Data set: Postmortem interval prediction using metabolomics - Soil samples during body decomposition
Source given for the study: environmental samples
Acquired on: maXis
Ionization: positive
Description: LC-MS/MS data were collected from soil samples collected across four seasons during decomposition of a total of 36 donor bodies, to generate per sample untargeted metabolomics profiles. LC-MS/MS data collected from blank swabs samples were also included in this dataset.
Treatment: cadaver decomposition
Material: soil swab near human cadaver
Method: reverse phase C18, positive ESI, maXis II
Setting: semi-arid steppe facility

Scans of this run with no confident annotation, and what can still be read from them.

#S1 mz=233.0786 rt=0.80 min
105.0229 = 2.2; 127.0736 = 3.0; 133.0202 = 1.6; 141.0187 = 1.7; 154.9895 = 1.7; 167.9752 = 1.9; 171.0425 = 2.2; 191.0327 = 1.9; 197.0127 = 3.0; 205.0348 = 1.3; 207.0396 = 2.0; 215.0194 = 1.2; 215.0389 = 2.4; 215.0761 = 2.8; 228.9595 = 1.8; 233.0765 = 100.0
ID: Ion formula probably C11H14NaO4+. This ion alone may not settle the call.

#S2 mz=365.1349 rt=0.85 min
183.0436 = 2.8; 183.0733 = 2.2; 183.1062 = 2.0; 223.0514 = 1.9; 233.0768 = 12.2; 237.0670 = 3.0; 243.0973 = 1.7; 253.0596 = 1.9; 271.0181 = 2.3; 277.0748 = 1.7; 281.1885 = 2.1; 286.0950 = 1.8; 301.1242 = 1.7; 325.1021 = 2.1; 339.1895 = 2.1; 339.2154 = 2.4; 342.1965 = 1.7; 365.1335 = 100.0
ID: Likely Di(propylene glycol) dibenzoate, CC(COCC(C)OC(=O)c1ccccc1)OC(=O)c1ccccc1 or a close isomer (C20H22O5, [M+Na]+). This ion alone may not settle the call.
Fragment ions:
  233.0768 = C11H14NaO4+ loss of C9H8O
  243.0973 = C13H16NaO3+ loss of C7H6O2
  325.1021 = C17H18NaO5+ loss of C3H4
  365.1335 = C20H22NaO5+ (precursor)

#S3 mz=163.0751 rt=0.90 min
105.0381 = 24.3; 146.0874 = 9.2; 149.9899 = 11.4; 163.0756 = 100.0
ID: Composition C10H11O2+; not identified further. A better scan would help confirm this.

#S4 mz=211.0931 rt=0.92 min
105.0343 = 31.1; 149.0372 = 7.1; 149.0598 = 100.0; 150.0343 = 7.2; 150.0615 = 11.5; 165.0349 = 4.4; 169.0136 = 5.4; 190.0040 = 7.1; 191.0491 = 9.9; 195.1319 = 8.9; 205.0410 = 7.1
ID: [M+H]+ of C11H14O4; best candidate, uncertain: 2-(2-Hydroxyethoxy)ethyl benzoate, O=C(OCCOCCO)c1ccccc1. A better scan would help confirm this.
Possible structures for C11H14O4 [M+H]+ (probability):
  2-(2-Hydroxyethoxy)ethyl benzoate, O=C(OCCOCCO)c1ccccc1: 68%
  other: 32%
Fragment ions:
  105.0343 = C7H5O+ loss of C4H10O3
  149.0598 = C9H9O2+ loss of C2H6O2

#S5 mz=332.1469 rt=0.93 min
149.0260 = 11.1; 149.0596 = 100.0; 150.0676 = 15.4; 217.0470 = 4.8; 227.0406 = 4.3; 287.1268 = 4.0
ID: Composition C18H22NO5+; not identified further. A better scan would help confirm this.
Possible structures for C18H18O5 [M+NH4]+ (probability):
  Diethylene glycol dibenzoate, O=C(OCCOCCOC(=O)c1ccccc1)c1ccccc1: 30%
  other: 70%
Fragment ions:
  149.0596 = C9H9O2+ loss of C9H13NO3
  217.0470 = C12H9O4+ loss of C6H13NO
  287.1268 = C17H19O4+ loss of CH3NO

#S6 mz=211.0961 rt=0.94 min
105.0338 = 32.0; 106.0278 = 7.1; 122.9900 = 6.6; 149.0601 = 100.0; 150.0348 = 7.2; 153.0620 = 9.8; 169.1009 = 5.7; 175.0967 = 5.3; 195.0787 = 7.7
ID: [M+H]+ of C11H14O4, probably 2-(2-Hydroxyethoxy)ethyl benzoate, O=C(OCCOCCO)c1ccccc1.
Possible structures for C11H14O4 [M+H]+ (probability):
  2-(2-Hydroxyethoxy)ethyl benzoate, O=C(OCCOCCO)c1ccccc1: 72%
  other: 28%
Fragment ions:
  105.0338 = C7H5O+ benzoyl
  149.0601 = C9H9O2+ (*CCOC(=O)c1ccccc1)

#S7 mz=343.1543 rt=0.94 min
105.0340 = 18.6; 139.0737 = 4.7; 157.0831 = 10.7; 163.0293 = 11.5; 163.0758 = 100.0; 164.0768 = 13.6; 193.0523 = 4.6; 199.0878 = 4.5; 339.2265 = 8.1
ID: [M+H]+ of C20H22O5, probably Di(propylene glycol) dibenzoate, CC(COCC(C)OC(=O)c1ccccc1)OC(=O)c1ccccc1. A better scan would help confirm this.
Possible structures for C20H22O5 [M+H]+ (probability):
  Di(propylene glycol) dibenzoate, CC(COCC(C)OC(=O)c1ccccc1)OC(=O)c1ccccc1: 76%
  2-(2-benzoyloxypropoxy)propyl benzoate, CC(COC(=O)c1ccccc1)OCC(C)OC(=O)c1ccccc1: 5%
  other: 19%
Fragment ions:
  105.0340 = C7H5O+ benzoyl
  139.0737 = C8H11O2+
  163.0758 = C10H11O2+ (*CC(C)OC(=O)c1ccccc1)

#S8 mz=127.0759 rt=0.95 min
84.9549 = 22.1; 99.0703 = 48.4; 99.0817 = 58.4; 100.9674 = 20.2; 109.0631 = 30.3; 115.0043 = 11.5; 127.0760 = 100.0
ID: Ion formula probably C7H11O2+.

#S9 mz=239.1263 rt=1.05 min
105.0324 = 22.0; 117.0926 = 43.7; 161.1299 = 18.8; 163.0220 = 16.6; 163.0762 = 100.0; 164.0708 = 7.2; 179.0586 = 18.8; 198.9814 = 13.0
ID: Ion C13H19O4+, likely [M+H]+ of C13H18O4; structure open.
Possible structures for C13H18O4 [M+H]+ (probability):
  1-(2-hydroxypropoxy)propan-2-yl benzoate, CC(O)COCC(C)OC(=O)c1ccccc1: 19%
  1-(1-hydroxypropan-2-yloxy)propan-2-yl benzoate, CC(CO)OCC(C)OC(=O)c1ccccc1: 7%
  other: 74%
Fragment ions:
  105.0324 = C7H5O+ loss of C6H14O3
  117.0926 = C6H13O2+ loss of C7H6O2
  163.0762 = C10H11O2+ loss of C3H8O2

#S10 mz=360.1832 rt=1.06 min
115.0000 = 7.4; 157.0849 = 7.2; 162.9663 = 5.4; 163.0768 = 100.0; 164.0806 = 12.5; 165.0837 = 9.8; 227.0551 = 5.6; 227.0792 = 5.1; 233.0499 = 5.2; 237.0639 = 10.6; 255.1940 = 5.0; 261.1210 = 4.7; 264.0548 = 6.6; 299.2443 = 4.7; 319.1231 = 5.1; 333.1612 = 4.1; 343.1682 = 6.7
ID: Tentatively Di(propylene glycol) dibenzoate, CC(COCC(C)OC(=O)c1ccccc1)OC(=O)c1ccccc1 or a related isomer (C20H22O5, [M+NH4]+). A better scan would help confirm this.
Possible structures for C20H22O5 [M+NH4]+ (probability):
  Di(propylene glycol) dibenzoate, CC(COCC(C)OC(=O)c1ccccc1)OC(=O)c1ccccc1: 26%
  2-(2-benzoyloxypropoxy)propyl benzoate, CC(COC(=O)c1ccccc1)OCC(C)OC(=O)c1ccccc1: 9%
  2-(1-benzoyloxypropan-2-yloxy)propyl benzoate, CC(COC(=O)c1ccccc1)OC(C)COC(=O)c1ccccc1: 8%
  3-(3-benzoyloxypropoxy)propyl benzoate, O=C(OCCCOCCCOC(=O)c1ccccc1)c1ccccc1: 6%
  other: 51%
Fragment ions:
  157.0849 = C8H13O3+
  163.0768 = C10H11O2+ loss of C10H15NO3

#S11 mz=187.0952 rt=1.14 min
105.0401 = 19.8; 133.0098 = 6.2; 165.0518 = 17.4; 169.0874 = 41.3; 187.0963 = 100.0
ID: Ion formula probably C9H15O4+. A better scan would help confirm this.

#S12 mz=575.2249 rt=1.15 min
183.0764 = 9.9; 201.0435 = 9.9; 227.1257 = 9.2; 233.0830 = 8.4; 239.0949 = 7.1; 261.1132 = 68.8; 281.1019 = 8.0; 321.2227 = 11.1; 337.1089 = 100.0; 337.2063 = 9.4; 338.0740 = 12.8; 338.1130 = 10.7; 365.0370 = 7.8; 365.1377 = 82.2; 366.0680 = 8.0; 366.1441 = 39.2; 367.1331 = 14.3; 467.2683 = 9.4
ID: Ion C31H36NaO9+, likely [M+Na]+ of C31H36O9; structure open. A better scan would help confirm this.
Fragment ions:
  183.0764 = C11H12NaO+
  233.0830 = C13H13O4+
  261.1132 = C15H17O4+
  321.2227 = C23H29O+
  337.1089 = C20H17O5+

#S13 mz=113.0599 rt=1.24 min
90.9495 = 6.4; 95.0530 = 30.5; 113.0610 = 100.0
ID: Ion formula probably C6H9O2+. A better scan would help confirm this.

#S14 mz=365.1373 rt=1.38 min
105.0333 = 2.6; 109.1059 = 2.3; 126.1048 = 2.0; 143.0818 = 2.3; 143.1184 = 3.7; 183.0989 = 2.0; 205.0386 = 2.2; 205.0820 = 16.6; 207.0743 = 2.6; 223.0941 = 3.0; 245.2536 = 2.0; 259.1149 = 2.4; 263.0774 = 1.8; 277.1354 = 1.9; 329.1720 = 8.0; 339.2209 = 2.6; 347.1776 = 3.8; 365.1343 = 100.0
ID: Ion formula probably C20H22NaO5+. This ion alone may not settle the call.

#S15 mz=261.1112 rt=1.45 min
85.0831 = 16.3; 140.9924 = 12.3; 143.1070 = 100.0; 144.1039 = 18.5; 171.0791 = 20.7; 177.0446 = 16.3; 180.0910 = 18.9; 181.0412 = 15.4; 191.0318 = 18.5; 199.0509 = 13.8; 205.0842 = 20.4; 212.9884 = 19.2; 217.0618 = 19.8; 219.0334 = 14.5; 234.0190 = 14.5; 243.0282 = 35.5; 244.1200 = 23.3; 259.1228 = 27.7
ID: Ion formula probably C13H18NaO4+. This ion alone may not settle the call.

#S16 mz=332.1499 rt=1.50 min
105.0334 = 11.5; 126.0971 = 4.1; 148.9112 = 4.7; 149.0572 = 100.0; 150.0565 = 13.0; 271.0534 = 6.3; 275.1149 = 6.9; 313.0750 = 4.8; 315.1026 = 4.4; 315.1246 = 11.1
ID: Composition C18H22NO5+; not identified further. A better scan would help confirm this. Much of the strong signal is not assigned to this ion.

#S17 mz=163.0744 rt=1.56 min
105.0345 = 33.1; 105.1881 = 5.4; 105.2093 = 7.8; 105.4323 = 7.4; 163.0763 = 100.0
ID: Composition C10H11O2+; not identified further. A better scan would help confirm this.
Possible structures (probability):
  Allyl benzoate, C=CCOC(=O)c1ccccc1 as [M+H]+: 34%
  Benzoylacetone, CC(=O)CC(=O)c1ccccc1 as [M+H]+: 10%
  3-hydroxypropyl benzoate, O=C(OCCCO)c1ccccc1 as [M+H-H2O]+: 5%
  other: 51%
Fragment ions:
  105.0345 = C7H5O+ loss of C3H6O
  163.0763 = C10H11O2+ (precursor)

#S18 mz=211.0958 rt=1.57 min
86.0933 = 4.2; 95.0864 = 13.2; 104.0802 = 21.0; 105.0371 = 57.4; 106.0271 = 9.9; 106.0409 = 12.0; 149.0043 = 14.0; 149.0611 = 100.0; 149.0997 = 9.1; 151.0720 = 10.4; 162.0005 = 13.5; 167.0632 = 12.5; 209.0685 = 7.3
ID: Ion C11H15O4+, likely [M+H]+ of C11H14O4; structure open.

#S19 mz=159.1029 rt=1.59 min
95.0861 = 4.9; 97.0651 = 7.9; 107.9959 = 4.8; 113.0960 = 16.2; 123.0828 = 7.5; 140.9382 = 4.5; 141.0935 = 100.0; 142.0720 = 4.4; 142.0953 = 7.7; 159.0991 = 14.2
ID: Ion formula probably C8H15O3+. A better scan would help confirm this.

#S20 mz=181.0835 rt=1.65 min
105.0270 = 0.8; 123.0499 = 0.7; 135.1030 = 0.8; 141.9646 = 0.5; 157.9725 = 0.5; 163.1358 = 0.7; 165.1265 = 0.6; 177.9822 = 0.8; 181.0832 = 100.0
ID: Ion formula probably C8H14NaO3+. This ion alone may not settle the call.

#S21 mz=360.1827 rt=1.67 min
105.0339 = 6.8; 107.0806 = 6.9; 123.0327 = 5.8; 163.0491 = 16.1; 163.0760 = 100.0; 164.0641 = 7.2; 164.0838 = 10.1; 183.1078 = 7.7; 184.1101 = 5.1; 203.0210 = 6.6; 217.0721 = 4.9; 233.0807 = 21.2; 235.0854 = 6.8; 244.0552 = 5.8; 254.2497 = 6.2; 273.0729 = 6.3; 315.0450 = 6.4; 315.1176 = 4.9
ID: Tentatively Di(propylene glycol) dibenzoate, CC(COCC(C)OC(=O)c1ccccc1)OC(=O)c1ccccc1 or a related isomer (C20H22O5, [M+NH4]+). A better scan would help confirm this.
Possible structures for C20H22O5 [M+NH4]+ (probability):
  Di(propylene glycol) dibenzoate, CC(COCC(C)OC(=O)c1ccccc1)OC(=O)c1ccccc1: 23%
  2-(2-benzoyloxypropoxy)propyl benzoate, CC(COC(=O)c1ccccc1)OCC(C)OC(=O)c1ccccc1: 8%
  2-(1-benzoyloxypropan-2-yloxy)propyl benzoate, CC(COC(=O)c1ccccc1)OC(C)COC(=O)c1ccccc1: 7%
  3-(3-benzoyloxypropoxy)propyl benzoate, O=C(OCCCOCCCOC(=O)c1ccccc1)c1ccccc1: 6%
  other: 56%
Fragment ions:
  105.0339 = C7H5O+
  163.0760 = C10H11O2+ loss of C10H15NO3
  184.1101 = C13H14N+ loss of C7H12O5
  233.0807 = C13H13O4+ loss of C7H13NO
  273.0729 = C15H13O5+ loss of C5H13N

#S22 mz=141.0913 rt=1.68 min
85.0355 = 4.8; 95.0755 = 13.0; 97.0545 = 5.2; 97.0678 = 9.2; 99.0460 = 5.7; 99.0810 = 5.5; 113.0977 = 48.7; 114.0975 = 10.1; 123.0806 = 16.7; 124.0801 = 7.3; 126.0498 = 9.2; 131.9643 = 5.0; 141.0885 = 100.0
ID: Neutral losses: H2O to 123.0806, CO to 113.0977, C2H2O to 99.0810. Tentative formulas, best first: C8H13O2+ 0.70. Under C8H13O2+: peaks explained: 123.0806 C8H11O+, 113.0977 C7H13O+, 99.0810 C6H11O+.

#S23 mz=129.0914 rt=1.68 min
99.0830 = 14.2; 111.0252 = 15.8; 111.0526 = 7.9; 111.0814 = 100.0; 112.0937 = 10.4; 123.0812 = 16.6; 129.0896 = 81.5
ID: Ion C7H13O2+, likely [M+H]+ of C7H12O2; structure open.
Possible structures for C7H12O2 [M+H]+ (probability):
  CC1CCC(=O)OC1C: 13%
  5-propyloxolan-2-one, CCCC1CCC(=O)O1: 5%
  other: 82%
Fragment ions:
  111.0814 = C7H11O+ loss of H2O
  129.0896 = C7H13O2+ (precursor)

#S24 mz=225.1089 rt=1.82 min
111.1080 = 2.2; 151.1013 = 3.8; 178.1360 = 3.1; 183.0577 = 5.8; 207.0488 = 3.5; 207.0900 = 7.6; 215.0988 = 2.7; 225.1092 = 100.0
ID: Ion formula probably C10H18NaO4+. A better scan would help confirm this.

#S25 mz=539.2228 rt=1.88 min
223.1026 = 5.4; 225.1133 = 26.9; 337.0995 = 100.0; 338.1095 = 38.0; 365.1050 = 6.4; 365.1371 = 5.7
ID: Ion formula probably C28H36NaO9+. Much of the strong signal is not assigned to this ion.
